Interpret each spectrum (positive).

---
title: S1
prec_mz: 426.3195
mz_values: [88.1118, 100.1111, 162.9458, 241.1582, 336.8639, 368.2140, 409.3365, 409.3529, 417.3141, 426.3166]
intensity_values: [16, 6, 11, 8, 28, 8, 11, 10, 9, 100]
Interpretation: Low-mass fragments fit 100.1111 C6H14N+, 88.1118 C5H14N+. Elutes at 8.3 min.

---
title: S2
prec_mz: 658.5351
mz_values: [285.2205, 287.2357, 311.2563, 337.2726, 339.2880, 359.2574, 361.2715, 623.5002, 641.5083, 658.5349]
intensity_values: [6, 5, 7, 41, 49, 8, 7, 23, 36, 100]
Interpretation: Best ion formula, uncertain: C41H72NO5+. Elutes at 7.2 min.
Peak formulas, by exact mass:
- 285.2205 C20H29O+
- 287.2357 C20H31O+
- 311.2563 C19H35O3+
- 337.2726 C21H37O3+
- 339.2880 C21H39O3+
- 359.2574 C23H35O3+
- 361.2715 C23H37O3+
- 623.5002 C41H67O4+ loss of H2O + NH3
- 658.5349 precursor

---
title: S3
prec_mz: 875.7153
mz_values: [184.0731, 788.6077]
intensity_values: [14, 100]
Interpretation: Best ion formula, uncertain: C49H100N2O8P+. Elutes at 7.7 min.

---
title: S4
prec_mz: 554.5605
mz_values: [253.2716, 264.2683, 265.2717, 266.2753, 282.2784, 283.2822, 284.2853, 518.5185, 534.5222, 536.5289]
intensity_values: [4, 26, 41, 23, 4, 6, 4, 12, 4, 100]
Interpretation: Best ion formula, uncertain: C34H72N3O2+. Another ion of the same compound would help confirm this. Estimated probability 0.54. Elutes at 7.1 min.
Peak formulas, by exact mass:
- 264.2683 C18H34N+

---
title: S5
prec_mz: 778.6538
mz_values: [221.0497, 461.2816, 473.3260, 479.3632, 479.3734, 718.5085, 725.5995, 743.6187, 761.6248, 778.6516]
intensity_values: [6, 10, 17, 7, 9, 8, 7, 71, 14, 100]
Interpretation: Best ion formula, uncertain: C47H88NO7+. Elutes at 8.4 min.
Peak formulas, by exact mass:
- 479.3734 C29H51O5+
- 743.6187 C47H83O6+ loss of H2O + NH3
- 761.6248 C47H85O7+ loss of NH3
- 778.6516 precursor

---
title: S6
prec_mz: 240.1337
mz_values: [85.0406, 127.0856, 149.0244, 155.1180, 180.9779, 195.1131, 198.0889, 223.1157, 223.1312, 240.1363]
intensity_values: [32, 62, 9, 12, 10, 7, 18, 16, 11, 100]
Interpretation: Best ion formula, uncertain: C11H18N3O3+. Estimated probability 0.59. Elutes at 8.1 min.
Peak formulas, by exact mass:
- 85.0406 C3H5N2O+
- 127.0856 C6H11N2O+
- 155.1180 C8H15N2O+ loss of C3H3NO2
- 195.1131 C10H15N2O2+ loss of CH3NO
- 240.1363 precursor

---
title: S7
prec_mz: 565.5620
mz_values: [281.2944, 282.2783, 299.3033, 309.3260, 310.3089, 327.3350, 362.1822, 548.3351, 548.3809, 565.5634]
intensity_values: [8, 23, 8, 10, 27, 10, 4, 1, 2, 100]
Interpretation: [M+H]+ of C36H72N2O2; probably N-[2-(hexadecanoylamino)ethyl]octadecanamide, CCCCCCCCCCCCCCCCCC(=O)NCCNC(=O)CCCCCCCCCCCCCCC or a near isomer. Likely class: Fatty Acyls. Estimated probability 0.73. Elutes at 7.7 min.
Possible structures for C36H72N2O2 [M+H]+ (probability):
- N-[2-(hexadecanoylamino)ethyl]octadecanamide, CCCCCCCCCCCCCCCCCC(=O)NCCNC(=O)CCCCCCCCCCCCCCC, p=73%
- other, p=27%
Peak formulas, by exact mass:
- 281.2944 C18H37N2+
- 282.2783 C18H36NO+
- 299.3033 C18H39N2O+
- 309.3260 C20H41N2+
- 310.3089 C20H40NO+
- 327.3350 C20H43N2O+
- 565.5634 precursor

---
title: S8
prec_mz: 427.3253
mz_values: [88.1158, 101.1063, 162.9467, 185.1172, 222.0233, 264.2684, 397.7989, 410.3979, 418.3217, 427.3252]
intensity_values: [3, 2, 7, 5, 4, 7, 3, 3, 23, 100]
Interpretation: Low-mass fragments fit 101.1063 C5H13N2+. Elutes at 8.6 min.

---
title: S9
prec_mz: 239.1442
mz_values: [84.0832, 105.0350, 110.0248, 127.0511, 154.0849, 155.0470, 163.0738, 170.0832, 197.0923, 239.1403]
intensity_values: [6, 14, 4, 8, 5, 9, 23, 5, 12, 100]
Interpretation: Unassigned. Elutes at 8.2 min.

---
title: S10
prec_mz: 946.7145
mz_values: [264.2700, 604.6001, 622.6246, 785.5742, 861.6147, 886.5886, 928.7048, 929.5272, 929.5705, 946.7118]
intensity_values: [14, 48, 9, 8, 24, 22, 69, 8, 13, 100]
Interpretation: Likely the lipid Hex2Cer 40:1;O2 (C52H99NO13, [M+H]+). Estimated probability 0.89. Elutes at 7.7 min.
Peak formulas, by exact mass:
- 264.2700 C18H34N+
- 604.6001 C40H78NO2+
- 785.5742 C44H81O11+
- 928.7048 C52H98NO12+ loss of H2O
- 946.7118 precursor

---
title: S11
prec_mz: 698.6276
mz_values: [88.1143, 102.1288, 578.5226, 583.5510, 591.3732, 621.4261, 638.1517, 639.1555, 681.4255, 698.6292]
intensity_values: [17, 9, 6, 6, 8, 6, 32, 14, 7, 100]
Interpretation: Best ion formula, uncertain: C42H84NO6+. A better scan would help confirm this. Elutes at 8.4 min.

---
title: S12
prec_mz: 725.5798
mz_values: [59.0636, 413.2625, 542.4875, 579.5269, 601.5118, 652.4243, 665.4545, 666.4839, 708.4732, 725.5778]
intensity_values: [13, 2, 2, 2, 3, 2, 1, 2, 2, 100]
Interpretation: Ion formula C45H77N2O5+; adduct and structure open. Another ion of the same compound would help confirm this. Elutes at 7.5 min.

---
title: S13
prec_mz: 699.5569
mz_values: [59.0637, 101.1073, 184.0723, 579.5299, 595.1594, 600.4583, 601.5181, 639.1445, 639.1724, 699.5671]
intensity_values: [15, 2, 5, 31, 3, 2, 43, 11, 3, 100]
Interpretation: Likely inorganic or metal-containing ion. Estimated probability 0.80. Elutes at 7.4 min.

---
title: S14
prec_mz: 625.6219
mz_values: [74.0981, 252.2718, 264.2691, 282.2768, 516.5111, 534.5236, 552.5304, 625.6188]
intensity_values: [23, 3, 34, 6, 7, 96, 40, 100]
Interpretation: Ranked ion formulas (unconfirmed): C39H81N2O3+ 0.21. Elutes at 7.1 min.

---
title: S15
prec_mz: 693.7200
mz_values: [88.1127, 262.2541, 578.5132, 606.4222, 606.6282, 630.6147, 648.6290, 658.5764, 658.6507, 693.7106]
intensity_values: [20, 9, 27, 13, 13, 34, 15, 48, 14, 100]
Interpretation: Low-mass fragments fit 88.1127 C5H14N+. Elutes at 8.6 min.

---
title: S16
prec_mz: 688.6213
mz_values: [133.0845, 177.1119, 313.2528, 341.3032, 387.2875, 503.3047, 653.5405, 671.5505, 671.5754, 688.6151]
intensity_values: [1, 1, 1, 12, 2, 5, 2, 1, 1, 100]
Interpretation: C42H83NNaO4+; most likely C42H83NO4 as [M+Na]+. No structure assigned. Another ion of the same compound would help confirm this. Estimated probability 0.73. Elutes at 8.2 min.
Peak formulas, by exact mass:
- 313.2528 C22H33O+
- 341.3032 C21H41O3+
- 688.6151 precursor

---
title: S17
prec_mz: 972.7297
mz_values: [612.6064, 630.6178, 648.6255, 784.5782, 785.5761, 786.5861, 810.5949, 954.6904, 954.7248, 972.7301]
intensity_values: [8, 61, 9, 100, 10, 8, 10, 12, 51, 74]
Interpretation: C54H102NO13+; most likely C54H101NO13 as [M+H]+. No structure assigned. Likely class: Sphingolipids. Estimated probability 0.91. Elutes at 7.7 min.
Peak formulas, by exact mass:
- 612.6064 C42H78NO+
- 630.6178 C42H80NO2+
- 648.6255 C42H82NO3+
- 784.5782 C40H82NO13+
- 785.5761 C44H81O11+
- 810.5949 C42H84NO13+
- 954.7248 C54H100NO12+ loss of H2O
- 972.7301 precursor

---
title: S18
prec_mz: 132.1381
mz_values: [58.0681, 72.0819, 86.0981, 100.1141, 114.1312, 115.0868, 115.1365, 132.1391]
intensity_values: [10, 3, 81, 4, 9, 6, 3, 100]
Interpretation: Best ion formula, uncertain: C7H18NO+. The call may need more than this one scan. Elutes at 7.8 min.

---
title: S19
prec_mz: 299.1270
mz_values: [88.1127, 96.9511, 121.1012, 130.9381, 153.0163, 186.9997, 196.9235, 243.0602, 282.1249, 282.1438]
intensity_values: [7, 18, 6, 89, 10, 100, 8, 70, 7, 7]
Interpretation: Low-mass fragments fit 121.1012 C9H13+, 88.1127 C5H14N+. Elutes at 8.0 min.

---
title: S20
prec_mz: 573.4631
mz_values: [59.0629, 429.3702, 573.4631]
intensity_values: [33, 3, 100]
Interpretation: Ion formula C35H66KO3+; adduct and structure open. Another ion of the same compound would help confirm this. Elutes at 7.9 min.

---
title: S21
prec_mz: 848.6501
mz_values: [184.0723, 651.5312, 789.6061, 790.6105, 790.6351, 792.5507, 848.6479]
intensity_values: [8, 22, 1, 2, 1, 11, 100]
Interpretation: Likely the lipid PC O-42:6 (C50H90NO7P, [M+H]+). Another ion of the same compound would help confirm this. Estimated probability 0.74. Elutes at 7.7 min.
Peak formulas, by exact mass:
- 184.0723 C5H15NO4P+
- 790.6105 C47H85NO6P+ loss of C3H6O
- 848.6479 precursor

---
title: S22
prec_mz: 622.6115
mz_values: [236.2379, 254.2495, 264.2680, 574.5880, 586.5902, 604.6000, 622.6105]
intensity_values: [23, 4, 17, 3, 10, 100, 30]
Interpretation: Tentatively the lipid Cer 40:1;O2 (C40H79NO3, [M+H]+). Estimated probability 0.56. Elutes at 8.5 min.
Peak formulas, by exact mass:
- 236.2379 C16H30N+
- 264.2680 C18H34N+
- 586.5902 C40H76NO+ loss of 2 H2O
- 604.6000 C40H78NO2+ loss of H2O
- 622.6105 precursor

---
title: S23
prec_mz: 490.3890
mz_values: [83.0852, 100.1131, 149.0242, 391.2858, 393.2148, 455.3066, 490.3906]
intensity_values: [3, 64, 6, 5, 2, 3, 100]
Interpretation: C30H52NO4+; most likely C30H51NO4 as [M+H]+. No structure assigned. Estimated probability 0.87. Elutes at 7.9 min.
Peak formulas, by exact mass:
- 100.1131 C6H14N+
- 149.0242 C8H5O3+
- 391.2858 C24H39O4+ loss of C6H13N
- 490.3906 precursor

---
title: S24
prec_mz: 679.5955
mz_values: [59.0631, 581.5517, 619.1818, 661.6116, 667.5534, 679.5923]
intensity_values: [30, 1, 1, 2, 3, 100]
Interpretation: Ion formula C41H79N2O5+; adduct and structure open. Another ion of the same compound would help confirm this. Elutes at 8.0 min.

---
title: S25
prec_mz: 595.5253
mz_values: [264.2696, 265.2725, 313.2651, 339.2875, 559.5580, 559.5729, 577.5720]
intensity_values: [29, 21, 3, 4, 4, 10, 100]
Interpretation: Best ion formula, uncertain: C37H71O5+. Some main peaks are unassigned, so the spectrum may be mixed. Elutes at 7.9 min.

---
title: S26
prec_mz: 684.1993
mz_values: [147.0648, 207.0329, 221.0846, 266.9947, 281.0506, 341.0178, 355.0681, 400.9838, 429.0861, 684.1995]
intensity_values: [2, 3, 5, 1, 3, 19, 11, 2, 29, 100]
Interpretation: Likely siloxane background ion. Estimated probability 0.95. Elutes at 8.0 min.

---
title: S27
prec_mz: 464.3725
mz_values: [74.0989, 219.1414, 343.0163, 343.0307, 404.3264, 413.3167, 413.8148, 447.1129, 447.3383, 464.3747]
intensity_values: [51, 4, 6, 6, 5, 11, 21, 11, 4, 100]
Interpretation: Best ion formula, uncertain: C28H50NO4+. A better scan would help confirm this. Elutes at 7.9 min.

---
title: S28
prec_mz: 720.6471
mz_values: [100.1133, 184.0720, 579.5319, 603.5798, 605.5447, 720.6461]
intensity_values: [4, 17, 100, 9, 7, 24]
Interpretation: Best ion formula, uncertain: C45H86NO5+. A better scan would help confirm this. Estimated probability 0.77. Elutes at 8.1 min.
Peak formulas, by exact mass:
- 579.5319 C37H71O4+
- 720.6461 precursor

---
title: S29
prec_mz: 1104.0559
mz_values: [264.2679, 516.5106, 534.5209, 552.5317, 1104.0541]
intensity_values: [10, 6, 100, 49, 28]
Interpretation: Best ion formula, uncertain: C70H139N2O6+. Some main peaks are unassigned, so the spectrum may be mixed. Elutes at 7.1 min.

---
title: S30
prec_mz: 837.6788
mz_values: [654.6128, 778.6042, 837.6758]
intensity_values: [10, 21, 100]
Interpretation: [M+Na]+ of SM 42:1;O2, C47H95N2O6P. Estimated probability 0.94. Elutes at 8.6 min.
Peak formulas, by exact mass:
- 778.6042 C44H86NNaO6P+ loss of C3H9N
- 837.6758 precursor

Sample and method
Organism: Homo sapiens
Method: positive mode
Clinical group: control (non-SIDS death)
Material: postmortem serum
Title: Metabolomics Workbench ST000673 - GNPS - Lipidomics in (SIDS) Sudden Infant Death Syndrome
Keywords: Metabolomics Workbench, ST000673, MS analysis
